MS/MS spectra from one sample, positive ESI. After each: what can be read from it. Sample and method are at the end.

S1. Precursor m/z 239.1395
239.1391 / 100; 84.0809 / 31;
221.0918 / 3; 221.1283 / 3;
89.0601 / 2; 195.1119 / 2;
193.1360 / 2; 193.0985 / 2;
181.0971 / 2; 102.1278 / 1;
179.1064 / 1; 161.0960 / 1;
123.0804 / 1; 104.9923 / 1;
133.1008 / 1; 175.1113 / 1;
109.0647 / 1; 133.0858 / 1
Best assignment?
Tentative composition C12H19N2O3+. Confidence 0.63. Retention 0.7 min.
Assigned peaks: 84.0809 C5H10N+ (C7H9NO3 lost); 102.1278 C6H16N+ (C6H3NO3 lost); 161.0960 C11H13O+ (CH6N2O2 lost); 179.1064 C11H15O2+ (CH4N2O lost); 181.0971 C9H13N2O2+ (C3H6O lost); 195.1119 C10H15N2O2+ (C2H4O lost); 221.1283 C12H17N2O2+ (H2O lost); 239.1391 precursor

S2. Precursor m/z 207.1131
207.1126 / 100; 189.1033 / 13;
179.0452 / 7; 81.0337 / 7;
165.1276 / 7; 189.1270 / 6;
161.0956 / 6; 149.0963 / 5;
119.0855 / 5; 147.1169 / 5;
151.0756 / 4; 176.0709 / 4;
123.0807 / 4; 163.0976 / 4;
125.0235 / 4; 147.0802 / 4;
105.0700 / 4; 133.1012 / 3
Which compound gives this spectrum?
The ion is C11H15N2O2+. Confidence 0.98. Retention 1.1 min.
Assigned peaks: 81.0337 C5H5O+ (C6H10N2O lost); 105.0700 C8H9+ (C3H6N2O2 lost); 119.0855 C9H11+ (C2H4N2O2 lost); 123.0807 C8H11O+ (C3H4N2O lost); 147.0802 C10H11O+ (CH4N2O lost); 149.0963 C10H13O+ (CH2N2O lost); 151.0756 C9H11O2+ (C2H4N2 lost); 176.0709 C10H10NO2+ (CH5N lost); 207.1126 precursor

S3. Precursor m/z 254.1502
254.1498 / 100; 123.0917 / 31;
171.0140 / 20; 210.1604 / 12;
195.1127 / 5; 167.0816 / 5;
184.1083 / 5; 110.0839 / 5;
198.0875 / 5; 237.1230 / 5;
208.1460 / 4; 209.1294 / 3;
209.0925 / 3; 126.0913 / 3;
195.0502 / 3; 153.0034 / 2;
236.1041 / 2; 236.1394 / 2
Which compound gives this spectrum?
Ion C12H20N3O3+, likely [M+H]+ of C12H19N3O3; structure open. Likely class: Carboxylic acids and derivatives. A better scan would help confirm this. Confidence 0.81. Retention 1.1 min.
Assigned peaks: 123.0917 C7H11N2+ (C5H9NO3 lost); 126.0913 C7H12NO+ (C5H8N2O2 lost); 167.0816 C8H11N2O2+ (C4H9NO lost); 184.1083 C8H14N3O2+ (C4H6O lost); 195.1127 C10H15N2O2+ (C2H5NO lost); 198.0875 C8H12N3O3+ (C4H8 lost); 209.0925 C10H13N2O3+ (C2H7N lost); 209.1294 C11H17N2O2+ (CH3NO lost); 210.1604 C11H20N3O+ (CO2 lost); 236.1394 C12H18N3O2+ (H2O lost); 237.1230 C12H17N2O3+ (NH3 lost); 254.1498 precursor

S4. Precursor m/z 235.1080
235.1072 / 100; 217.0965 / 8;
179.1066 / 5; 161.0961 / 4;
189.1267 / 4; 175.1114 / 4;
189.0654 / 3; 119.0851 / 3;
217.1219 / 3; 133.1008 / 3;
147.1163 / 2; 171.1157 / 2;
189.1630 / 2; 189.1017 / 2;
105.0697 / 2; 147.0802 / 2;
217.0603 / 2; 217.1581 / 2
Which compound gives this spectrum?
Ion C12H15N2O3+, likely [M+H]+ of C12H14N2O3; structure open. Confidence 0.74. Retention 1.3 min.
Assigned peaks: 105.0697 C8H9+ (C4H6N2O3 lost); 119.0851 C9H11+ (C3H4N2O3 lost); 147.0802 C10H11O+ (C2H4N2O2 lost); 147.1163 C11H15+ (CN2O3 lost); 161.0961 C11H13O+ (CH2N2O2 lost); 179.1066 C11H15O2+ (CN2O lost); 189.0654 C10H9N2O2+ (C2H6O lost); 189.1017 C11H13N2O+ (CH2O2 lost); 217.0965 C12H13N2O2+ (H2O lost); 235.1072 precursor

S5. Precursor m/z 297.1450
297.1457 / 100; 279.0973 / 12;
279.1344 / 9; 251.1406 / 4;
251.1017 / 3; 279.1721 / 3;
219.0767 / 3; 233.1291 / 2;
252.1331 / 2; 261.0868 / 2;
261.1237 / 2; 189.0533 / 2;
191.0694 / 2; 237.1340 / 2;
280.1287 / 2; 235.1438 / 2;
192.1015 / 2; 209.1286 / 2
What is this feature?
Tentative composition C14H21N2O5+. Another ion of the same compound would help confirm this. Confidence 0.75. Retention 2.0 min.
Assigned peaks: 191.0694 C11H11O3+ (C3H10N2O2 lost); 192.1015 C11H14NO2+ (C3H7NO3 lost); 209.1286 C11H17N2O2+ (C3H4O3 lost); 219.0767 C11H11N2O3+ (C3H10O2 lost); 233.1291 C13H17N2O2+ (CH2O2 + H2O lost); 235.1438 C13H19N2O2+ (CH2O3 lost); 251.1017 C12H15N2O4+ (C2H6O lost); 261.1237 C14H17N2O3+ (2 H2O lost); 279.1344 C14H19N2O4+ (H2O lost); 297.1457 precursor

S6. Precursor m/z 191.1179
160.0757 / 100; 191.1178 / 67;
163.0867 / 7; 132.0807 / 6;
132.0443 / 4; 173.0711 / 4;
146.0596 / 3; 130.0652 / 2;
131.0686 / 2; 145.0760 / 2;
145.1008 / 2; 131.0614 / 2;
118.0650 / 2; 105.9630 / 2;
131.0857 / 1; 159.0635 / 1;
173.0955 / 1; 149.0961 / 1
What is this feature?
Tentatively alline, CN1CCC2(O)c3ccccc3NC12 or a related isomer (C11H14N2O, [M+H]+). Confidence 0.55. Retention 2.3 min.
Assigned peaks: 132.0443 C8H6NO+ (C3H9N lost); 132.0807 C9H10N+ (C2H5NO lost); 160.0757 C10H10NO+ (CH5N lost); 163.0867 C9H11N2O+ (C2H4 lost); 191.1178 precursor
Chance of each structure for C11H14N2O [M+H]+: alline, CN1CCC2(O)c3ccccc3NC12 0.13; not listed 0.87

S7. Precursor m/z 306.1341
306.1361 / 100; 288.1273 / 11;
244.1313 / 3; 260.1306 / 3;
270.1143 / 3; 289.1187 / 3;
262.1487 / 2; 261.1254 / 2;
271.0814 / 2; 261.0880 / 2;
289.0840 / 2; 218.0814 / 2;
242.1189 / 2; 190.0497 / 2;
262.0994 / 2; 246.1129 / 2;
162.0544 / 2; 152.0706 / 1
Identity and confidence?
Precursor loses C2H4O2 to 246.1129, CH2O2 + H2O to 242.1189. Small ions: 152.0706 C8H10NO2+. Retention 2.6 min.

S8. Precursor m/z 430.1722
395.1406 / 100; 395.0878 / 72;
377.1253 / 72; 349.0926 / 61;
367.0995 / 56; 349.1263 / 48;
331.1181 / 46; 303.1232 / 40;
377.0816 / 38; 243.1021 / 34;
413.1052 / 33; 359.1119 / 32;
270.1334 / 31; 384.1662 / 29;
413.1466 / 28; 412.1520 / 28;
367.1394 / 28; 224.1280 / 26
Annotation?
Precursor loses CH2O2 to 384.1662. Retention 2.6 min.

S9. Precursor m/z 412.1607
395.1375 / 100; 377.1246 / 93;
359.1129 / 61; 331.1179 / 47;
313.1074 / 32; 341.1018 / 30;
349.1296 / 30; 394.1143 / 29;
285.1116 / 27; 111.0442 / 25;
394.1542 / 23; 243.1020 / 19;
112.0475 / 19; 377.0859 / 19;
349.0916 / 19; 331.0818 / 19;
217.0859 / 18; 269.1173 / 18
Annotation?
Small ions: 111.0442 C6H7O2+. Retention 2.7 min.

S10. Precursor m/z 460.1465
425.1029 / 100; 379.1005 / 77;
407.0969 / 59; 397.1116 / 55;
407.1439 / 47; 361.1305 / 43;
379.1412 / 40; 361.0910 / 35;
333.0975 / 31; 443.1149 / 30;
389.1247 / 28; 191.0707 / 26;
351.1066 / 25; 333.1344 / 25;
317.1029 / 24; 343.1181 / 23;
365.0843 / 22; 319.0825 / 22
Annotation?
No annotation. Retention 2.8 min.

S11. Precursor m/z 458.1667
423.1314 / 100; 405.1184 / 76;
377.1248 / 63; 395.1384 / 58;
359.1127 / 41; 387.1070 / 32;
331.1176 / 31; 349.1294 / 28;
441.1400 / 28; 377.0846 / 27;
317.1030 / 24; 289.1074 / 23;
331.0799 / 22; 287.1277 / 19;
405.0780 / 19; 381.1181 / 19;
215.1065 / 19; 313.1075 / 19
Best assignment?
Precursor loses NH3 to 441.1400. Retention 2.9 min.

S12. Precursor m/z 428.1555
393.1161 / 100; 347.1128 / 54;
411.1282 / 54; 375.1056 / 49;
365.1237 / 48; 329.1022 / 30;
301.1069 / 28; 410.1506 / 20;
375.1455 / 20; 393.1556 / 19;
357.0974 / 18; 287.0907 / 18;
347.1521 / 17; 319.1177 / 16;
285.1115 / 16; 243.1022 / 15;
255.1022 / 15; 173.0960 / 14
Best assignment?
Ion C19H26NO10+, likely [M+NH4]+ of C19H22O10; structure open. Confidence 0.87. Retention 2.9 min.
Assigned peaks: 173.0960 C12H13O+; 243.1022 C15H15O3+ (C4H11NO7 lost); 255.1022 C16H15O3+ (C3H11NO7 lost); 285.1115 C17H17O4+ (C2H9NO6 lost); 287.0907 C16H15O5+ (C3H11NO5 lost); 301.1069 C17H17O5+ (C2H9NO5 lost); 319.1177 C17H19O6+ (C2H7NO4 lost); 329.1022 C18H17O6+ (CH9NO4 lost); 347.1128 C18H19O7+ (CH7NO3 lost); 357.0974 C19H17O7+ (H9NO3 lost); 365.1237 C18H21O8+ (CH5NO2 lost); 411.1282 C19H23O10+ (NH3 lost)

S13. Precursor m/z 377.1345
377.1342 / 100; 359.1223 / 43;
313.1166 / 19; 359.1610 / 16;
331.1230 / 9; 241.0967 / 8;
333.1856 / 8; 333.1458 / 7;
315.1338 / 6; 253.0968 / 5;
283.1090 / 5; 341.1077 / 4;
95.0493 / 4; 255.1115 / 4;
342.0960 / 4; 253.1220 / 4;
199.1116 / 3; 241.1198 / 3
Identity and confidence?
The ion is C18H21N2O7+. A better scan would help confirm this. Retention 3.0 min.

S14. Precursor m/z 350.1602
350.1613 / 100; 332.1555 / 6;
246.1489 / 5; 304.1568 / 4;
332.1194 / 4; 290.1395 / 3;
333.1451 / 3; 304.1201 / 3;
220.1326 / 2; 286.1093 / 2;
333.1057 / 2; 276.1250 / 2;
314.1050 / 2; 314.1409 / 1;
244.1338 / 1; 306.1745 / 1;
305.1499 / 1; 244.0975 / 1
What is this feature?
Tentative composition C18H24NO6+. Retention 3.0 min.

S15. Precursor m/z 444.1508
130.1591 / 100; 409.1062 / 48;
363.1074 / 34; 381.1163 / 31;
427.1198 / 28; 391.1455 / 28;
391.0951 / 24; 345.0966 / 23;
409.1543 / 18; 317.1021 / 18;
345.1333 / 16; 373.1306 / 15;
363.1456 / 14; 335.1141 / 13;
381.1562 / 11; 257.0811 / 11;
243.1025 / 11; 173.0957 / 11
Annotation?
The ion is C19H26NO11+. A better scan would help confirm this. Retention 3.1 min.

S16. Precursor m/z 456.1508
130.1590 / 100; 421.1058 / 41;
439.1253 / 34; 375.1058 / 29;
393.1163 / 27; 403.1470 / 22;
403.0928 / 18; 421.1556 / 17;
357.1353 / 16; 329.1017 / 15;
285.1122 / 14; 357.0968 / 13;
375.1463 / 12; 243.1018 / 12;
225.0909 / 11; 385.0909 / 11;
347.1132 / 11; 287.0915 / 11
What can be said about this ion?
Tentative composition C20H26NO11+. Confidence 0.86. Retention 3.2 min.
Assigned peaks: 225.0909 C15H13O2+; 243.1018 C15H15O3+; 285.1122 C17H17O4+ (C3H9NO7 lost); 287.0915 C16H15O5+ (C4H11NO6 lost); 329.1017 C18H17O6+ (C2H9NO5 lost); 347.1132 C18H19O7+ (C2H7NO4 lost); 357.0968 C19H17O7+ (CH9NO4 lost); 385.0909 C20H17O8+ (H9NO3 lost); 403.1470 C17H25NO10+•

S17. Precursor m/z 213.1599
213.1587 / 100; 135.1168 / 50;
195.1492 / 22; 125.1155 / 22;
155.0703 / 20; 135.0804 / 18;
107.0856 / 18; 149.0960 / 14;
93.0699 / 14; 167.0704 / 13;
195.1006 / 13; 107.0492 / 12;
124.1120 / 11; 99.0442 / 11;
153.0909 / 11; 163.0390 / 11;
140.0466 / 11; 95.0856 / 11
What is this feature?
Tentative composition C11H21N2O2+. Confidence 0.79. Retention 3.4 min.
Assigned peaks: 93.0699 C7H9+ (C4H12N2O2 lost); 95.0856 C7H11+ (C4H10N2O2 lost); 99.0442 C5H7O2+ (C6H14N2 lost); 107.0492 C7H7O+ (C4H14N2O lost); 107.0856 C8H11+ (C3H10N2O2 lost); 124.1120 C8H14N+ (C3H7NO2 lost); 135.1168 C10H15+ (CH6N2O2 lost); 149.0960 C10H13O+ (CH8N2O lost); 153.0909 C9H13O2+ (C2H8N2 lost); 195.1492 C11H19N2O+ (H2O lost); 213.1587 precursor

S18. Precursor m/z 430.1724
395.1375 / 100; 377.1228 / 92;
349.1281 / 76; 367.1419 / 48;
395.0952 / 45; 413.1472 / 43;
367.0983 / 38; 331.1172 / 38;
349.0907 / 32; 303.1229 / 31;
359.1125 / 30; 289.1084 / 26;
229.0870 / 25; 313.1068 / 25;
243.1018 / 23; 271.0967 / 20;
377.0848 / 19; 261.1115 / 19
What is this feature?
Ion C19H28NO10+, likely [M+NH4]+ of C19H24O10; structure open. Confidence 0.92. Retention 3.4 min.
Assigned peaks: 261.1115 C15H17O4+ (C4H11NO6 lost); 271.0967 C16H15O4+ (C3H13NO6 lost); 303.1229 C17H19O5+ (C2H9NO5 lost); 313.1068 C18H17O5+ (CH11NO5 lost); 331.1172 C18H19O6+ (CH9NO4 lost); 349.0907 C17H17O8+ (C2H11NO2 lost); 349.1281 C18H21O7+ (CH7NO3 lost); 359.1125 C19H19O7+ (H9NO3 lost); 377.1228 C19H21O8+ (2 H2O + NH3 lost)

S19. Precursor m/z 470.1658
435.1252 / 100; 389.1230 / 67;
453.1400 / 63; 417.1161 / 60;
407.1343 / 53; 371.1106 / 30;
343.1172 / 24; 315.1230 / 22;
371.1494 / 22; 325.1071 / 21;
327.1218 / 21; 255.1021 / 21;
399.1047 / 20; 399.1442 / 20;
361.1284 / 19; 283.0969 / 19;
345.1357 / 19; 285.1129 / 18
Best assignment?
Precursor loses NH3 to 453.1400. Retention 3.5 min.

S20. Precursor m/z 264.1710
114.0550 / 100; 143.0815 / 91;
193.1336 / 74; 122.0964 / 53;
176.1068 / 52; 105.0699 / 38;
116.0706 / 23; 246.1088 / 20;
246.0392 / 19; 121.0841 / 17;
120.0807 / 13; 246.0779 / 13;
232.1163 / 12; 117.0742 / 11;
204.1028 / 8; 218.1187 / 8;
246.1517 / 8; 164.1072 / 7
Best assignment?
Tentative formulas, best first: C14H22N3O2+, score 0.87. If C14H22N3O2+: main product ions: 204.1028 C12H14NO2+, 193.1336 C11H17N2O+, 176.1068 C11H14NO+, 164.1072 C10H14NO+, 143.0815 C6H11N2O2+, 122.0964 C8H12N+, 120.0807 C8H10N+, 116.0706 C5H10NO2+, 114.0550 C5H8NO2+, 105.0699 C8H9+. Retention 3.7 min.

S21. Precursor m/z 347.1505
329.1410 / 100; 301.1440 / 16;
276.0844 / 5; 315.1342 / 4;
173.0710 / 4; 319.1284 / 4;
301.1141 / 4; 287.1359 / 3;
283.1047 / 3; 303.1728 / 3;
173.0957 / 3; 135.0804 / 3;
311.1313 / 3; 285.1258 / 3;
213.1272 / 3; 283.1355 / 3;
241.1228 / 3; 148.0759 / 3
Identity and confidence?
Tentative composition C19H23O6+. Possibly formed in the source. Retention 3.8 min.

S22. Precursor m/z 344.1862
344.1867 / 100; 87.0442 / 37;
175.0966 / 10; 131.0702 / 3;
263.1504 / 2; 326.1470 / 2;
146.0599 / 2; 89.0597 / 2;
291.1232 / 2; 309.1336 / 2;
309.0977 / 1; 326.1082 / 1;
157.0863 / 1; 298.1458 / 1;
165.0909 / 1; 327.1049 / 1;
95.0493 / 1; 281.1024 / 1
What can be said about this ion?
Tentative formulas, best first: C20H26NO4+, score 0.93. The first would be C20H25NO4 as [M+H]+. If C20H26NO4+: peaks explained: 175.0966 C8H15O4+, 146.0599 C9H8NO+, 131.0702 C6H11O3+, 87.0442 C4H7O2+. Retention 4.0 min.

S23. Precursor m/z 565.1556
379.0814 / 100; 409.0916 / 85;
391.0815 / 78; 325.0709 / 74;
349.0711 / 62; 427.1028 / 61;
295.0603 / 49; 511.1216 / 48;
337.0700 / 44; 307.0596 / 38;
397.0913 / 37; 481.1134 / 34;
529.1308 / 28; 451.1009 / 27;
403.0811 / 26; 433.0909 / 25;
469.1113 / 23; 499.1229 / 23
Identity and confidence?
The ion is C26H29O14+. Likely class: Flavonoids. Confidence 1.00. Retention 4.2 min.
Assigned peaks: 295.0603 C17H11O5+; 307.0596 C18H11O5+; 325.0709 C18H13O6+; 337.0700 C19H13O6+; 397.0913 C21H17O8+ (C5H12O6 lost); 403.0811 C23H15O7+ (C3H14O7 lost); 427.1028 C22H19O9+ (C4H10O5 lost); 433.0909 C24H17O8+ (C2H12O6 lost); 451.1009 C24H19O9+ (C2H10O5 lost); 481.1134 C25H21O10+ (CH8O4 lost); 499.1229 C25H23O11+ (CH6O3 lost)

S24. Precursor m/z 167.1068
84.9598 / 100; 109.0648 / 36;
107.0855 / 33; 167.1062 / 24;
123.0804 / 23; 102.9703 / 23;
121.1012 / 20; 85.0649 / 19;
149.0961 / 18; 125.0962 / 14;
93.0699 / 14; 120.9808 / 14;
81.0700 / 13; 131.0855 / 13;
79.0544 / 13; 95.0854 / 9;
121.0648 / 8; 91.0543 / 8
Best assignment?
Ion C10H15O2+, likely [M+H]+ of C10H14O2; structure open. Confidence 0.84. Retention 4.2 min.
Assigned peaks: 79.0544 C6H7+ (C4H8O2 lost); 81.0700 C6H9+ (C4H6O2 lost); 85.0649 C5H9O+ (C5H6O lost); 91.0543 C7H7+ (C3H8O2 lost); 93.0699 C7H9+ (C3H6O2 lost); 95.0854 C7H11+ (C3H4O2 lost); 107.0855 C8H11+ (C2H4O2 lost); 109.0648 C7H9O+ (C3H6O lost); 121.0648 C8H9O+ (C2H6O lost); 123.0804 C8H11O+ (C2H4O lost); 125.0962 C8H13O+ (C2H2O lost); 131.0855 C10H11+ (2 H2O lost); 149.0961 C10H13O+ (H2O lost); 167.1062 precursor

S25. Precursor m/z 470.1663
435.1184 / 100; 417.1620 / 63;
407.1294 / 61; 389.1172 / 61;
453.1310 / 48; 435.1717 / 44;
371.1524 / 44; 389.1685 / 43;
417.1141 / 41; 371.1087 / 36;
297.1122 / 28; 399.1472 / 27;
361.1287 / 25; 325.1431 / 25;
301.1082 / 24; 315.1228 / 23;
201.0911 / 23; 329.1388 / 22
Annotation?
Tentative composition C21H28NO11+. Confidence 0.81. Retention 4.2 min.
Assigned peaks: 201.0911 C13H13O2+; 297.1122 C18H17O4+ (C3H11NO7 lost); 315.1228 C18H19O5+ (C3H9NO6 lost); 325.1431 C20H21O4+ (CH7NO7 lost); 329.1388 C19H21O5+ (C2H7NO6 lost); 361.1287 C19H21O7+ (C2H7NO4 lost); 417.1620 C18H27NO10+•

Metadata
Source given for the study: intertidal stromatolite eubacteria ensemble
Mass spectrometer: Q Exactive
Setting: stromatolite barrage pool
Site: S4
Material: pool water (dissolved organic matter)
Method: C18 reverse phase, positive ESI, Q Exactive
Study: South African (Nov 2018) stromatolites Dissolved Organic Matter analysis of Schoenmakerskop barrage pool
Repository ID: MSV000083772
